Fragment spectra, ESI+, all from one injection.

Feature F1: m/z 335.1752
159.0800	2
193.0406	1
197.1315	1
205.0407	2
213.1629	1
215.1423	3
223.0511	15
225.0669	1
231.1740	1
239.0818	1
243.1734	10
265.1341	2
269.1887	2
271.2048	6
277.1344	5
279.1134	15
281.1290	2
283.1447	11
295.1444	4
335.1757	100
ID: Losses from the precursor: C4H8 to 279.1134. Formula candidates: C20H28ClO2+ (score 0.25, explains 100%). Observed at 2240 s.

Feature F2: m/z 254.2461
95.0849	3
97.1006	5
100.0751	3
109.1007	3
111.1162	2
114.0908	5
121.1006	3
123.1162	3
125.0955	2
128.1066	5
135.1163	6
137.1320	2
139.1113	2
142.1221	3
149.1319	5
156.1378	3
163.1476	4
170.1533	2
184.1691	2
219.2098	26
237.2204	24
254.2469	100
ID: A weak lead: FA 16:1 amide, C16H31NO, [M+H]+. Estimated probability 0.54. Observed at 2372 s.
Annotated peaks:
95.0849: C7H11+ (loss of C9H21NO)
97.1006: C7H13+ (loss of C9H19NO)
100.0751: C5H10NO+ (loss of C11H22)
109.1007: C8H13+ (loss of C8H19NO)
111.1162: C8H15+ (loss of C8H17NO)
114.0908: C6H12NO+ (loss of C10H20)
121.1006: C9H13+ (loss of C7H19NO)
123.1162: C9H15+ (loss of C7H17NO)
125.0955: C8H13O+ (loss of C8H19N)
128.1066: C7H14NO+ (loss of C9H18)
135.1163: C10H15+ (loss of C6H17NO)
137.1320: C10H17+ (loss of C6H15NO)
139.1113: C9H15O+ (loss of C7H17N)
142.1221: C8H16NO+ (loss of C8H16)
156.1378: C9H18NO+ (loss of C7H14)
170.1533: C10H20NO+ (loss of C6H12)
184.1691: C11H22NO+ (loss of C5H10)
219.2098: C16H27+ (loss of H2O + NH3)
237.2204: C16H29O+ (loss of NH3)
254.2469: C16H32NO+ (precursor)

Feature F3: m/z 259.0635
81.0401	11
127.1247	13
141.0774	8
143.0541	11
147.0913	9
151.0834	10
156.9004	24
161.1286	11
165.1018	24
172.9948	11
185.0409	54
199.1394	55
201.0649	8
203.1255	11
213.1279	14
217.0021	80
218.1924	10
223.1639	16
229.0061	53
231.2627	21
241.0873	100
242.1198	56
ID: By mass alone: 147.0913 C9H11N2+. Observed at 2413 s.

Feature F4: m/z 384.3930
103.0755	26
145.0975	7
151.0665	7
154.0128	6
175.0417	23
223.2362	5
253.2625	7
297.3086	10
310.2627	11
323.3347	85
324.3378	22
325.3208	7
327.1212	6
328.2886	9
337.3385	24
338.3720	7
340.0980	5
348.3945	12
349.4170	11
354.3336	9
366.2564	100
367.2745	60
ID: By mass alone: 154.0128 C6H4NO4+, 103.0755 C5H11O2+. Observed at 2435 s.

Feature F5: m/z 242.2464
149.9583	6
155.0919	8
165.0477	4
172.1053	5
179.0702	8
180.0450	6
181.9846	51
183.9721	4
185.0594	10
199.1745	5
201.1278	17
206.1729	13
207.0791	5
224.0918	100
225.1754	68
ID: Tentative composition C15H32NO+. This scan alone may not settle the call. Some main peaks are unassigned, so the spectrum may be mixed. Observed at 2483 s.

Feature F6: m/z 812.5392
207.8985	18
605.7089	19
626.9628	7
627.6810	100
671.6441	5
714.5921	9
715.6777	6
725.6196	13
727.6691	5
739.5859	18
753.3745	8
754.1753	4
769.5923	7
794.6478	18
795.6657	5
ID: Tentative composition C44H79NO10P+. This scan alone may not settle the call. Some main peaks are unassigned, so the spectrum may be mixed. Observed at 2490 s.

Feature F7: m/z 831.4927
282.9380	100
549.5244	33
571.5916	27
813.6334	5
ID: Ion formula C41H77NaO13P+; adduct and structure open. This scan alone may not settle the call. Some main peaks are unassigned, so the spectrum may be mixed. Observed at 2577 s.

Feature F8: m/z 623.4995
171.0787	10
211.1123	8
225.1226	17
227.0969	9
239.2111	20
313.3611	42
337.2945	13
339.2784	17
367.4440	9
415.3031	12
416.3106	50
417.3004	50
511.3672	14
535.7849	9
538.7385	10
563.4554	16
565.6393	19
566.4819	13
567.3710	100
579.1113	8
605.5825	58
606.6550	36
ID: Ion formula C41H67O4+; adduct and structure open. This scan alone may not settle the call. Observed at 2665 s.

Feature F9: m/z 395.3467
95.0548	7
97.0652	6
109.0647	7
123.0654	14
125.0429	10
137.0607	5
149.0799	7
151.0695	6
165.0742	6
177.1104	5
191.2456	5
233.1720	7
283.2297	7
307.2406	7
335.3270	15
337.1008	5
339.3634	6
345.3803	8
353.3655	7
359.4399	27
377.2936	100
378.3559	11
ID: Losses from the precursor: C2H4O2 to 335.3270. By mass alone: 109.0647 C7H9O+. Observed at 2751 s.

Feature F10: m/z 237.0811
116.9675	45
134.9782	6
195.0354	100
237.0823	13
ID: Probably not a sample metabolite as such: calcium adduct ion, CaC8H21O3S+. Estimated probability 0.93. Observed at 2766 s.

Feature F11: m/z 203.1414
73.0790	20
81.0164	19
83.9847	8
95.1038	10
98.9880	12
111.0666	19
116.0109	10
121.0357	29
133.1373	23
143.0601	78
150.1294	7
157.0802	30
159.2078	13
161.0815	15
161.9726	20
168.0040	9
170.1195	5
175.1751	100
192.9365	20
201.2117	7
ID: No confident match or formula. Observed at 2768 s.

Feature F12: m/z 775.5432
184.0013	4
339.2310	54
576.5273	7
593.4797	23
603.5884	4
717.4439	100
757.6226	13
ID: Tentative composition C42H80O10P+. This scan alone may not settle the call. Some main peaks are unassigned, so the spectrum may be mixed. Observed at 2889 s.

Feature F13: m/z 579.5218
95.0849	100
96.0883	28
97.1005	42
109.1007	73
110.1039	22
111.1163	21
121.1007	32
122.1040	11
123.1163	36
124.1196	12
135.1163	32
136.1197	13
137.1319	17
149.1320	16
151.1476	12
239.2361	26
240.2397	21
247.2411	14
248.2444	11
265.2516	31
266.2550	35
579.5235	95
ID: By mass alone: 151.1476 C11H19+, 149.1320 C11H17+, 137.1319 C10H17+, 135.1163 C10H15+, 123.1163 C9H15+, 121.1007 C9H13+, 111.1163 C8H15+, 109.1007 C8H13+, 97.1005 C7H13+, 95.0849 C7H11+. Observed at 2935 s.

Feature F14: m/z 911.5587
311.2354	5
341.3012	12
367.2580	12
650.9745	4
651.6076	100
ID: C49H84O13P+; most likely C49H83O13P as [M+H]+. No structure assigned. This scan alone may not settle the call. Estimated probability 0.87. Observed at 2976 s.
Annotated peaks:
311.2354: C22H31O+
367.2580: C18H40O5P+
651.6076: C45H79O2+

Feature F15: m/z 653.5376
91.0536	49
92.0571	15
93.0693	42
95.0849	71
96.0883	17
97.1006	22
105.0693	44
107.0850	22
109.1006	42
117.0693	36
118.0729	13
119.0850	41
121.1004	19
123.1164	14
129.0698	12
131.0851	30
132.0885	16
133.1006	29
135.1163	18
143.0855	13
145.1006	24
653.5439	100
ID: By mass alone: 145.1006 C11H13+, 143.0855 C11H11+, 135.1163 C10H15+, 133.1006 C10H13+, 131.0851 C10H11+, 129.0698 C10H9+, 123.1164 C9H15+, 121.1004 C9H13+, 119.0850 C9H11+, 117.0693 C9H9+, 109.1006 C8H13+, 107.0850 C8H11+, 105.0693 C8H9+, 97.1006 C7H13+, 95.0849 C7H11+, 93.0693 C7H9+, 91.0536 C7H7+. Observed at 2987 s.

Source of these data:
Source: Homo sapiens
Mass spectrometer: LTQ Orbitrap Velos
Sample metadata: time: 7 hours; treatment: MERS-CoV delta4b mutant infection; method: lipidomics, positive mode; material: Calu-3 2B4 cells
Title: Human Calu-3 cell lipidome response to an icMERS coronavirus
